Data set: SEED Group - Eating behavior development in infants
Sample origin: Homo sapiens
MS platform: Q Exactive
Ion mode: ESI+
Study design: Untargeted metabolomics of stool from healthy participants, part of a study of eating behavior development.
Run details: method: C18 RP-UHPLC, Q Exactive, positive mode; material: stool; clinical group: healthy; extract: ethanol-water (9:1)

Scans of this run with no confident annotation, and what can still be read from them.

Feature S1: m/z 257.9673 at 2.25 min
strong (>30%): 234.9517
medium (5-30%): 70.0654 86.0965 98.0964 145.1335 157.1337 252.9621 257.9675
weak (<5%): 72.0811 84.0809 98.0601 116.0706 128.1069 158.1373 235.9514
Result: No confident match or formula.

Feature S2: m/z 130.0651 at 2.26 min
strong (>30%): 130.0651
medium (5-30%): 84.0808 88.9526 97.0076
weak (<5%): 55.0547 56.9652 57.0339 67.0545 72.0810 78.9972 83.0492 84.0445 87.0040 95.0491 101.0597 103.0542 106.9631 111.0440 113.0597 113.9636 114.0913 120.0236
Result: Tentative composition C9H8N+. Possibly formed in the source.

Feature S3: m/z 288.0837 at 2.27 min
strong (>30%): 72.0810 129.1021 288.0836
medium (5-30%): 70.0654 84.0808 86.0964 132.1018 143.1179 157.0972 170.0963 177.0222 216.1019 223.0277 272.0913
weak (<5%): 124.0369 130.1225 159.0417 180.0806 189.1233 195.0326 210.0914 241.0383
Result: The ion is C13H15NNaO5+.

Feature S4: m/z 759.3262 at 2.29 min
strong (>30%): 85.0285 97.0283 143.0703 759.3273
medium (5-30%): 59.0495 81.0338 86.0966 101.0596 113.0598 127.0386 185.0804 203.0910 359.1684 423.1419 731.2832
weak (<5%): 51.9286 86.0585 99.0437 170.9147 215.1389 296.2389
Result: By mass alone: 143.0703 C7H11O3+, 113.0598 C6H9O2+, 101.0596 C5H9O2+, 97.0283 C5H5O2+, 86.0966 C5H12N+, 85.0285 C4H5O2+, 81.0338 C5H5O+, 59.0495 C3H7O+. Ranked ion formulas (unconfirmed): C45H47N2O9+, score 0.20.

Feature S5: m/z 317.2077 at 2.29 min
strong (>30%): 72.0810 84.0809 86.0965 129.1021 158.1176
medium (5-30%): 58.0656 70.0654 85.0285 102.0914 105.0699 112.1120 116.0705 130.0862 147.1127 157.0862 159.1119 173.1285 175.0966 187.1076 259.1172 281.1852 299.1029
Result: By mass alone: 173.1285 C8H17N2O2+, 158.1176 C8H16NO2+, 157.0862 C8H13O3+, 147.1127 C6H15N2O2+, 130.0862 C6H12NO2+, 129.1021 C6H13N2O+, 116.0705 C5H10NO2+, 112.1120 C7H14N+, 105.0699 C8H9+, 102.0914 C5H12NO+, 86.0965 C5H12N+, 85.0285 C4H5O2+, 84.0809 C5H10N+, 72.0810 C4H10N+, 70.0654 C4H8N+, 58.0656 C3H8N+. Often a marker: 86.0965 (leucine or isoleucine immonium), 84.0809 (lysine or pipecolate immonium), 70.0654 (proline immonium); isomers are possible. Ranked ion formulas (unconfirmed): C15H29N2O5+, score 0.48.

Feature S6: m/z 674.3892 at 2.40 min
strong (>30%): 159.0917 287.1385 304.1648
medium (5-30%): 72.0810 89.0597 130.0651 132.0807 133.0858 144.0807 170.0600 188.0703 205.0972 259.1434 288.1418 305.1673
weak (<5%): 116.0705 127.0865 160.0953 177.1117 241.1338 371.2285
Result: By mass alone: 159.0917 C10H11N2+, 144.0807 C10H10N+, 132.0807 C9H10N+, 130.0651 C9H8N+, 89.0597 C4H9O2+, 72.0810 C4H10N+. Often a marker: 159.0917 (tryptophan immonium); isomers are possible.

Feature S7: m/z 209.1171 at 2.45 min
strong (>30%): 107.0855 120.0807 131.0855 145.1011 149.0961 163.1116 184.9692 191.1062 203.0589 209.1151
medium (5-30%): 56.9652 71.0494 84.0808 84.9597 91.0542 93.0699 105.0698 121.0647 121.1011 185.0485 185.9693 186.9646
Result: Precursor loses H2O to 191.1062, CH2O2 to 163.1116, C2H4O2 to 149.0961, CH2O2 + H2O to 145.1011. By mass alone: 163.1116 C11H15O+, 149.0961 C10H13O+, 145.1011 C11H13+, 131.0855 C10H11+, 121.1011 C9H13+, 121.0647 C8H9O+, 107.0855 C8H11+, 105.0698 C8H9+, 93.0699 C7H9+, 91.0542 C7H7+, 84.0808 C5H10N+, 71.0494 C4H7O+. Often a marker: 91.0542 (benzyl or tropylium), 84.0808 (lysine or pipecolate immonium); isomers are possible.

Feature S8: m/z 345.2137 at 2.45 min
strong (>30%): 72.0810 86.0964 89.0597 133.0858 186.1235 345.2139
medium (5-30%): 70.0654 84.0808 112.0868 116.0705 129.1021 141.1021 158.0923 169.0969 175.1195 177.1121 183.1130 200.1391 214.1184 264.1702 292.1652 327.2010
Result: Ranked ion formulas (unconfirmed): C15H29N4O5+, score 0.59. The first would be C15H28N4O5 as [M+H]+. Assuming C15H29N4O5+: fragments: 327.2010 C15H27N4O4+, 292.1652 C15H22N3O3+, 264.1702 C14H22N3O2+, 214.1184 C9H16N3O3+, 200.1391 C9H18N3O2+, 186.1235 C8H16N3O2+, 183.1130 C9H15N2O2+, 177.1121 C8H17O4+, 175.1195 C6H15N4O2+, 169.0969 C8H13N2O2+, 158.0923 C6H12N3O2+, 141.1021 C7H13N2O+, 129.1021 C6H13N2O+, 116.0705 C5H10NO2+, 112.0868 C5H10N3+, 89.0597 C4H9O2+, 86.0964 C5H12N+, 84.0808 C5H10N+, 72.0810 C4H10N+, 70.0654 C4H8N+.

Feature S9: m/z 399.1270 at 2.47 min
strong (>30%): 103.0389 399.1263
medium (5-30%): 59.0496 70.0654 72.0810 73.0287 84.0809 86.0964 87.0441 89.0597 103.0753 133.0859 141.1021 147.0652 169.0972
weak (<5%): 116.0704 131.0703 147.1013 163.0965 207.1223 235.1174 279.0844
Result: Probably not a sample metabolite as such: magnesium adduct ion, MgC18H21N3O6+.

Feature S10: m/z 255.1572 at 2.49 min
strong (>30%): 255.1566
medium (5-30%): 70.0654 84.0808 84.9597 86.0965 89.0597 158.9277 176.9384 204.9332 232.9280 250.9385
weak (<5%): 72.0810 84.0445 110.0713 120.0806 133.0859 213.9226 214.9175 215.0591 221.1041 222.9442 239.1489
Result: By mass alone: 120.0806 C8H10N+, 110.0713 C5H8N3+, 89.0597 C4H9O2+, 86.0965 C5H12N+, 84.0808 C5H10N+, 72.0810 C4H10N+, 70.0654 C4H8N+. Often a marker: 120.0806 (phenylalanine immonium), 110.0713 (histidine immonium), 89.0597 (polyethylene glycol unit); isomers are possible.

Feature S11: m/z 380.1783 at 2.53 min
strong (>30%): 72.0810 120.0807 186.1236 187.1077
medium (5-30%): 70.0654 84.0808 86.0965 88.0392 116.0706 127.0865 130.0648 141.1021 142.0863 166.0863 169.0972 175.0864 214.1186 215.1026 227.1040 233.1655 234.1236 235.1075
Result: By mass alone: 169.0972 C8H13N2O2+, 142.0863 C7H12NO2+, 141.1021 C7H13N2O+, 130.0648 C9H8N+, 127.0865 C6H11N2O+, 120.0807 C8H10N+, 116.0706 C5H10NO2+, 88.0392 C3H6NO2+, 86.0965 C5H12N+, 84.0808 C5H10N+, 72.0810 C4H10N+, 70.0654 C4H8N+. Often a marker: 120.0807 (phenylalanine immonium), 86.0965 (leucine or isoleucine immonium); isomers are possible. Ranked ion formulas (unconfirmed): C16H27N3NaO6+, score 0.11.

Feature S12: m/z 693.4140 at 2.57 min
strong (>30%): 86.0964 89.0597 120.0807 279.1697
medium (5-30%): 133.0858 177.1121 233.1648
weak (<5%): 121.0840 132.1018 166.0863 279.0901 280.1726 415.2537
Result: By mass alone: 120.0807 C8H10N+, 89.0597 C4H9O2+, 86.0964 C5H12N+. Often a marker: 120.0807 (phenylalanine immonium), 89.0597 (polyethylene glycol unit), 86.0964 (leucine or isoleucine immonium); isomers are possible.

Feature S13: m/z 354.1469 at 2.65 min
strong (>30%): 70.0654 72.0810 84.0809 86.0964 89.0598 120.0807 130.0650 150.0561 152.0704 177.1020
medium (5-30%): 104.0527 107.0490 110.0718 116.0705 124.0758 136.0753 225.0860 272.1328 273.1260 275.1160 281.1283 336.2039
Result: Ranked ion formulas (unconfirmed): C16H21FN3O5+, score 0.61. The first would be C16H20FN3O5 as [M+H]+. Assuming C16H21FN3O5+: peaks explained: 281.1283 C14H18FN2O3+, 225.0860 C10H13N2O4+, 177.1020 C10H13N2O+, 152.0704 C8H10NO2+, 150.0561 C5H9FNO3+, 136.0753 C8H10NO+, 130.0650 C9H8N+, 120.0807 C8H10N+, 116.0705 C5H10NO2+, 107.0490 C7H7O+, 89.0598 C4H9O2+, 86.0964 C5H12N+, 84.0809 C5H10N+, 72.0810 C4H10N+, 70.0654 C4H8N+.

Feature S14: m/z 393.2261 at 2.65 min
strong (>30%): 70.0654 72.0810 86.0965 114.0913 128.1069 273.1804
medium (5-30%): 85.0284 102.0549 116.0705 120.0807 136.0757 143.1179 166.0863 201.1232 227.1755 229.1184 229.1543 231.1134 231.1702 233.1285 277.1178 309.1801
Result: By mass alone: 143.1179 C7H15N2O+, 136.0757 C8H10NO+, 128.1069 C7H14NO+, 120.0807 C8H10N+, 116.0705 C5H10NO2+, 114.0913 C6H12NO+, 102.0549 C4H8NO2+, 86.0965 C5H12N+, 85.0284 C4H5O2+, 72.0810 C4H10N+, 70.0654 C4H8N+. Often a marker: 86.0965 (leucine or isoleucine immonium), 70.0654 (proline immonium); isomers are possible.

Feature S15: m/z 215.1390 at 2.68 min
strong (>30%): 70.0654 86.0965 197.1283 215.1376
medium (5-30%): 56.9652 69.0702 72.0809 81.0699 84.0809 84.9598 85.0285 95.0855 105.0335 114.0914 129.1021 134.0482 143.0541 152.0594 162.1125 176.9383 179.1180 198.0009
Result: Likely Dethiobiotin, CC1NC(=O)NC1CCCCCC(=O)O (C10H18N2O3, [M+H]+).
Candidates for C10H18N2O3 [M+H]+, with the chance of each: Dethiobiotin, CC1NC(=O)NC1CCCCCC(=O)O 0.80 | CC(C)CC1NC(=O)C(C(C)O)NC1=O 0.07 | other 0.13
Peak formulas, by exact mass: 215.1376 C10H19N2O3+ (precursor) | 197.1283 C10H17N2O2+ loss of H2O | 179.1180 C10H15N2O+ loss of 2 H2O | 162.1125 C7H16NO3+ loss of C3H3N | 129.1021 C6H13N2O+ (piece *CCC1NC(=O)NC1C) | 114.0914 C6H12NO+ loss of C4H7NO2 | 105.0335 C7H5O+ loss of C3H14N2O2 | 95.0855 C7H11+ loss of C3H8N2O3 | 86.0965 C5H12N+ loss of C5H7NO3 | 85.0285 C4H5O2+ loss of C6H14N2O | 84.0809 C5H10N+ loss of C5H9NO3 | 81.0699 C6H9+ loss of C4H10N2O3 | 72.0809 C4H10N+ loss of C6H9NO3 | 70.0654 C4H8N+ loss of C6H11NO3 | 69.0702 C5H9+ loss of C5H10N2O3

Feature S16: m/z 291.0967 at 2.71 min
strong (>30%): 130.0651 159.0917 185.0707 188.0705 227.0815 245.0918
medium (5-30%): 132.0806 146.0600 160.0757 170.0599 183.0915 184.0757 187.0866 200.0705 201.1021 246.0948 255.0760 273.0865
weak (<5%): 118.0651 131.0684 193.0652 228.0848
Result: Tentatively Malonyltryptophan, O=C(O)CC(=O)NC(Cc1c[nH]c2ccccc12)C(=O)O (C14H14N2O5, [M+H]+). Likely class: Carboxylic acids and derivatives.
Candidates for C14H14N2O5 [M+H]+, with the chance of each: Malonyltryptophan, O=C(O)CC(=O)NC(Cc1c[nH]c2ccccc12)C(=O)O 0.68 | other 0.32
Peak formulas, by exact mass: 273.0865 C14H13N2O4+ loss of H2O | 255.0760 C14H11N2O3+ loss of 2 H2O | 245.0918 C13H13N2O3+ loss of CH2O2 | 227.0815 C13H11N2O2+ loss of CH2O2 + H2O | 201.1021 C12H13N2O+ loss of C2H2O4 | 200.0705 C12H10NO2+ loss of C2H5NO3 | 188.0705 C11H10NO2+ loss of C3H5NO3 | 187.0866 C11H11N2O+ loss of C3H4O4 | 185.0707 C11H9N2O+ loss of C3H6O4 | 184.0757 C12H10NO+ loss of C2H5NO4 | 183.0915 C12H11N2+ loss of C2H4O5 | 170.0599 C11H8NO+ loss of C3H7NO4 | 160.0757 C10H10NO+ loss of C4H5NO4 | 159.0917 C10H11N2+ loss of C4H4O5 | 146.0600 C9H8NO+ loss of C5H7NO4 | 132.0806 C9H10N+ loss of C5H5NO5 | 130.0651 C9H8N+ loss of C5H7NO5 | 118.0651 C8H8N+ loss of C6H7NO5

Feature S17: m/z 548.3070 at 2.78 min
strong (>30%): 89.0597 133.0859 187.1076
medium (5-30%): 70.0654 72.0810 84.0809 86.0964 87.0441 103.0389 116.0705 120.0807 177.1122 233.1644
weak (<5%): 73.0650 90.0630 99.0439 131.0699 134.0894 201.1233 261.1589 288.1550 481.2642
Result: By mass alone: 120.0807 C8H10N+, 116.0705 C5H10NO2+, 103.0389 C4H7O3+, 89.0597 C4H9O2+, 87.0441 C4H7O2+, 86.0964 C5H12N+, 84.0809 C5H10N+, 72.0810 C4H10N+, 70.0654 C4H8N+. Often a marker: 89.0597 (polyethylene glycol unit), 86.0964 (leucine or isoleucine immonium), 70.0654 (proline immonium); isomers are possible.

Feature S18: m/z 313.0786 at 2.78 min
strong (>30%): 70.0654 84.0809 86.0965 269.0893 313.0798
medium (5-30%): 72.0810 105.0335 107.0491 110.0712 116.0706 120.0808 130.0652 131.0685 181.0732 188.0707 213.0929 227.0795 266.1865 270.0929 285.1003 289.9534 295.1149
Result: Tentative composition C14H14N2NaO5+. This ion alone may not settle the call.
Peak formulas, by exact mass: 313.0798 C14H14N2NaO5+ (precursor) | 269.0893 C13H14N2NaO3+ loss of CO2 | 227.0795 C11H12N2NaO2+ loss of C3H2O3 | 188.0707 C11H10NO2+ loss of C3H4NNaO3 | 181.0732 C10H10N2Na+ loss of C4H4O5 | 130.0652 C9H8N+ loss of C5H6NNaO5 | 120.0808 C8H10N+ loss of C6H4NNaO5 | 116.0706 C5H10NO2+ loss of C9H4NNaO3 | 107.0491 C7H7O+ | 105.0335 C7H5O+ | 84.0809 C5H10N+ | 72.0810 C4H10N+ | 70.0654 C4H8N+

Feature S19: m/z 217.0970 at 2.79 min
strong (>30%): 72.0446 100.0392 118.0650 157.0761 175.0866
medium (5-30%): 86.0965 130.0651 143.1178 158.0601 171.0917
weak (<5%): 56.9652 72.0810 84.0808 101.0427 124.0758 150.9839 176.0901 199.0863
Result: Tentatively N-Acetyl-beta-oxotryptamine, CC(=O)NCC(=O)c1c[nH]c2ccccc12 (C12H12N2O2, [M+H]+).
Candidates for C12H12N2O2 [M+H]+, with the chance of each: N-Acetyl-beta-oxotryptamine, CC(=O)NCC(=O)c1c[nH]c2ccccc12 0.69 | N-[(1S)-1-(1H-indol-3-yl)-2-oxoethyl]acetamide, CC(=O)NC(C=O)c1c[nH]c2ccccc12 0.04 | other 0.27
Peak formulas, by exact mass: 199.0863 C12H11N2O+ loss of H2O | 175.0866 C10H11N2O+ loss of C2H2O | 171.0917 C11H11N2+ loss of CH2O2 | 158.0601 C10H8NO+ loss of C2H5NO | 157.0761 C10H9N2+ loss of C2H4O2 | 130.0651 C9H8N+ loss of C3H5NO2 | 118.0650 C8H8N+ loss of C4H5NO2 | 100.0392 C4H6NO2+ loss of C8H7N | 72.0446 C3H6NO+ loss of C9H7NO

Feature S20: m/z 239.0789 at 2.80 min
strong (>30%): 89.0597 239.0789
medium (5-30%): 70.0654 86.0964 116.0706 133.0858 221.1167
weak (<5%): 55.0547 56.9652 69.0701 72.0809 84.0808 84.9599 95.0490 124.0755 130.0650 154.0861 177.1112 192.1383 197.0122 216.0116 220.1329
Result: Tentatively N-Acetyl-beta-oxotryptamine, CC(=O)NCC(=O)c1c[nH]c2ccccc12 (C12H12N2O2, [M+Na]+). This ion alone may not settle the call.
Peak formulas, by exact mass: 239.0789 C12H12N2NaO2+ (precursor) | 124.0755 C7H10NO+ loss of C5H2NNaO | 70.0654 C4H8N+ loss of C8H4NNaO2

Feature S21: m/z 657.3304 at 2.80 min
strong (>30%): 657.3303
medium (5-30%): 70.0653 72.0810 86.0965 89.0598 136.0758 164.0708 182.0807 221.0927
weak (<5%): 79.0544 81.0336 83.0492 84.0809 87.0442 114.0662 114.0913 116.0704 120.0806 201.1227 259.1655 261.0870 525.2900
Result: Precursor loses C5H8O4 to 525.2900. By mass alone: 136.0758 C8H10NO+, 120.0806 C8H10N+, 116.0704 C5H10NO2+, 114.0913 C6H12NO+, 114.0662 C4H8N3O+, 89.0598 C4H9O2+, 87.0442 C4H7O2+, 86.0965 C5H12N+, 84.0809 C5H10N+, 83.0492 C5H7O+, 81.0336 C5H5O+, 79.0544 C6H7+, 72.0810 C4H10N+, 70.0653 C4H8N+. Often a marker: 136.0758 (tyrosine immonium), 89.0598 (polyethylene glycol unit), 86.0965 (leucine or isoleucine immonium); isomers are possible. Ranked ion formulas (unconfirmed): C25H49N6O14+, score 0.14.

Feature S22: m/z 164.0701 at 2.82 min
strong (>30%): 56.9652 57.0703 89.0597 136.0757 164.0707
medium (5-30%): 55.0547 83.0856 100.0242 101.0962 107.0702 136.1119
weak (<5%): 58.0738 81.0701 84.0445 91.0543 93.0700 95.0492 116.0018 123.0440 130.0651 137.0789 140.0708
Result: The ion is C9H10NO2+.
